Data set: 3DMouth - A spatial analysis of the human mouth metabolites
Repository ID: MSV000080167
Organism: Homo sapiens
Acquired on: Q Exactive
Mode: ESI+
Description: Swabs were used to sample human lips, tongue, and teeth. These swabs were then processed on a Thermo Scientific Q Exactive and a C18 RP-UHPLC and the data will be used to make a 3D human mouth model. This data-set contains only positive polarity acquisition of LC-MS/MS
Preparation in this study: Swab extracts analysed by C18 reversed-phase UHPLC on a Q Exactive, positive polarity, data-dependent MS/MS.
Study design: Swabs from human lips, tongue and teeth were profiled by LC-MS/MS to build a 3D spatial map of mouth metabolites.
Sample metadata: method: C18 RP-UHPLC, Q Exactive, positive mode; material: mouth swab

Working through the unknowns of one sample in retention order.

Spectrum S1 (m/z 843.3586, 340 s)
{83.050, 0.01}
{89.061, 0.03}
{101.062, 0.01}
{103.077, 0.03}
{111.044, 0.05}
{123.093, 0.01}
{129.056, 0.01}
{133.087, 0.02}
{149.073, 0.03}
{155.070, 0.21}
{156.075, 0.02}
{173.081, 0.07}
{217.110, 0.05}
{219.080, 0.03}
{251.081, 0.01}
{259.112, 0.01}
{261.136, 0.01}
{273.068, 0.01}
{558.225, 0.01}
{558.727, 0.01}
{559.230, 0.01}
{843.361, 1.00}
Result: C38H60NaO19+; most likely C38H60O19 as [M+Na]+. No structure assigned. This ion alone may not settle the call.
Peak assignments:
843.361 = precursor
173.081 = C8H13O4+
129.056 = C6H9O3+
111.044 = C6H7O2+
103.077 = C5H11O2+
89.061 = C4H9O2+
83.050 = C5H7O+

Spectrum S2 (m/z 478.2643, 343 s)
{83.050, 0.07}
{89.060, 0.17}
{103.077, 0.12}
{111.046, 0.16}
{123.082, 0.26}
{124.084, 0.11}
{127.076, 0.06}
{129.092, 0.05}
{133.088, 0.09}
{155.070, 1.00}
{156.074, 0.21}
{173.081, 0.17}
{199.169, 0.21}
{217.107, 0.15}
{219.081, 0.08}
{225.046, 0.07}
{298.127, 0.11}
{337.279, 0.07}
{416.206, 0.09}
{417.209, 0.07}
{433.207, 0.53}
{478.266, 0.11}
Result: Losses from the precursor: C2H7N to 433.207. Fragments with one fitting formula: 129.092 C7H13O2+, 127.076 C7H11O2+, 123.082 C8H11O+, 111.046 C6H7O2+, 103.077 C5H11O2+, 89.060 C4H9O2+, 83.050 C5H7O+. No formula scored well. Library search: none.

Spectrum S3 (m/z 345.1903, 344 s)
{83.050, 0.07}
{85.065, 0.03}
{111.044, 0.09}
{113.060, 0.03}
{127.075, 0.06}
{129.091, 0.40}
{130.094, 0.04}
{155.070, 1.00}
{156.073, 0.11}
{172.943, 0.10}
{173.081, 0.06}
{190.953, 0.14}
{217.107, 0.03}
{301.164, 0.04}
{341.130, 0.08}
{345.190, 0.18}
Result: Tentative formulas, best first: C17H29O7+ 0.31. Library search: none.

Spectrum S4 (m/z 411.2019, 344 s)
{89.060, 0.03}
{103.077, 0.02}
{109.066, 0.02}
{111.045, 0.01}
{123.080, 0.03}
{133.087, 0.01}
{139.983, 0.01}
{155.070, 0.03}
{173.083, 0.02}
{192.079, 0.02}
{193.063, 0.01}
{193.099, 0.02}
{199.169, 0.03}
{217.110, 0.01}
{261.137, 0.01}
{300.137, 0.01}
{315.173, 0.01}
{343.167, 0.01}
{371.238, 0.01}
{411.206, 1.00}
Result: Fragments with one fitting formula: 111.045 C6H7O2+, 89.060 C4H9O2+. No formula scored well. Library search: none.

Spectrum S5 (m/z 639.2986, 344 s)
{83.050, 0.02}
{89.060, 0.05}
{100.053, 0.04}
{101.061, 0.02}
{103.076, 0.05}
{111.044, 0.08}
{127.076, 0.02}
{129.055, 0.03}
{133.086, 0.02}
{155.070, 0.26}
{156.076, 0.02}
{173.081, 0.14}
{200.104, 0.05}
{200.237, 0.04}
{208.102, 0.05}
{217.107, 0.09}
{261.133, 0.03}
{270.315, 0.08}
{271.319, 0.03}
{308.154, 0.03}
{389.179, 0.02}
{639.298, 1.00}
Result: Fragments with one fitting formula: 101.061 C5H9O2+, 89.060 C4H9O2+, 83.050 C5H7O+. No formula scored well. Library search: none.

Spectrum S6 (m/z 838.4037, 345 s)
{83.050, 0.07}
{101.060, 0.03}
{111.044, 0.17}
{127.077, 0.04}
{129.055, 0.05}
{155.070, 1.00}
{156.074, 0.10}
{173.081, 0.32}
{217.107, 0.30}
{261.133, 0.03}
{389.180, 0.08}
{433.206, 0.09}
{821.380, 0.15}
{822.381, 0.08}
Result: C38H64NO19+; most likely C38H60O19 as [M+NH4]+. No structure assigned.
Peak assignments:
822.381 = C37H60NO19+
821.380 = C38H61O19+
433.206 = C20H33O10+
389.180 = C18H29O9+
217.107 = C10H17O5+
173.081 = C8H13O4+
129.055 = C6H9O3+
111.044 = C6H7O2+
83.050 = C5H7O+

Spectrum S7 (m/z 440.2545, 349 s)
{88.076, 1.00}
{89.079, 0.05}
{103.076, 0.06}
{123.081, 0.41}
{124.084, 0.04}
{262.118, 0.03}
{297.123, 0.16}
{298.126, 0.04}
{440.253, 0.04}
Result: Best ion formula, uncertain: C25H34N3O4+.
Peak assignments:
440.253 = precursor
297.123 = C17H17N2O3+
123.081 = C8H11O+
103.076 = C5H11O2+
88.076 = C4H10NO+

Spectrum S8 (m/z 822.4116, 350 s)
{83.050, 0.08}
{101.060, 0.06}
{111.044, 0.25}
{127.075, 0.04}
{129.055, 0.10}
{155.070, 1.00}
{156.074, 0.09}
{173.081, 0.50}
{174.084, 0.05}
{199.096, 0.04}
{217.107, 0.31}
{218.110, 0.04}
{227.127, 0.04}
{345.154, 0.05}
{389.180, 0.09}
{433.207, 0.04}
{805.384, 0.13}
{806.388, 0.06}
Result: Best ion formula, uncertain: C38H64NO18+. This ion alone may not settle the call.
Peak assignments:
805.384 = C38H61O18+
433.207 = C20H33O10+
389.180 = C18H29O9+
345.154 = C16H25O8+
227.127 = C12H19O4+
217.107 = C10H17O5+
173.081 = C8H13O4+
129.055 = C6H9O3+
127.075 = C7H11O2+
111.044 = C6H7O2+
101.060 = C5H9O2+
83.050 = C5H7O+
